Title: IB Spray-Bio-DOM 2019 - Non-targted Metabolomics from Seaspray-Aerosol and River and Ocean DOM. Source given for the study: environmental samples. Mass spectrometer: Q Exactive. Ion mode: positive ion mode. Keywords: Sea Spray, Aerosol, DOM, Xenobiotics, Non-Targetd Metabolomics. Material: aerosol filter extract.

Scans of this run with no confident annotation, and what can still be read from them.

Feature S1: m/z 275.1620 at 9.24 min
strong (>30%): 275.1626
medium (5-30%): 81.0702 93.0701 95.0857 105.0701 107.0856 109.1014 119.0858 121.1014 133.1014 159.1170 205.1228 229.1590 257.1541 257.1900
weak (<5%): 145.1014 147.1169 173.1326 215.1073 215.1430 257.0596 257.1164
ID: Likely formula C15H24O3 ([M+Na]+, ion C15H24NaO3+). This ion alone may not settle the call.

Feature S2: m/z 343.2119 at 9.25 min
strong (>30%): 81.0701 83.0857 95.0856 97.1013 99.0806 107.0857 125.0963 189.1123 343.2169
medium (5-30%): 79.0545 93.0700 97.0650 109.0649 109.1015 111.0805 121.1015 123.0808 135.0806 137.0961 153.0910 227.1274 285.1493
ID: Best ion formula, uncertain: C18H31O6+.

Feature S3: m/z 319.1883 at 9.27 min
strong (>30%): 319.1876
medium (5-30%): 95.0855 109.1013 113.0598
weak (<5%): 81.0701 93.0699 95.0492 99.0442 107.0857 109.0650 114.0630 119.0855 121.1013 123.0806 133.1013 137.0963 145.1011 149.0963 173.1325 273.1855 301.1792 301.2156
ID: Likely formula C17H28O4 ([M+Na]+, ion C17H28NaO4+). This ion alone may not settle the call.

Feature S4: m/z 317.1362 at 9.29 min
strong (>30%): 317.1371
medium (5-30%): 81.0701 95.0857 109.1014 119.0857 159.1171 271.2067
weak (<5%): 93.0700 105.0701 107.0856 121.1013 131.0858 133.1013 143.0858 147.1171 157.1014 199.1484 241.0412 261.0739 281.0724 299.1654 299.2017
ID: Likely formula C16H22O5 ([M+Na]+, ion C16H22NaO5+).

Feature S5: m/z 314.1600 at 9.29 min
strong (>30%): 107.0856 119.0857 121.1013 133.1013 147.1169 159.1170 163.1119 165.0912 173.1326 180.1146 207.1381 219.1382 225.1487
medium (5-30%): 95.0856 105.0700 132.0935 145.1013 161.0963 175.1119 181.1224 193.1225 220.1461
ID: Likely formula C15H20O6 ([M+NH4]+, ion C15H24NO6+). A better scan would help confirm this.

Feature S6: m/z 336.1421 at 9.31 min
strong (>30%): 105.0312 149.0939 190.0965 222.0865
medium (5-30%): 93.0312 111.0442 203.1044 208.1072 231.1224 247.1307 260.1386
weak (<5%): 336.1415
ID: Likely formula C15H23NO6 ([M+Na]+, ion C15H23NNaO6+).

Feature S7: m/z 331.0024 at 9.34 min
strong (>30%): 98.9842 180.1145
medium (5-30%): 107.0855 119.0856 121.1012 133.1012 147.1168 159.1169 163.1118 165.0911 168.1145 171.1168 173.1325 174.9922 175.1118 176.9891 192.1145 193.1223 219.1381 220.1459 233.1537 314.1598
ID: Small ions: 119.0856 C9H11+, 107.0855 C8H11+.

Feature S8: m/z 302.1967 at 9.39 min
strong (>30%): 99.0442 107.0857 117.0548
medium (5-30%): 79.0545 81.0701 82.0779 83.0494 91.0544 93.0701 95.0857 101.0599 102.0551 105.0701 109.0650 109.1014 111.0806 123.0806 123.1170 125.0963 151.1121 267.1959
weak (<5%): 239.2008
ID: Likely formula C15H24O5 ([M+NH4]+, ion C15H28NO5+).
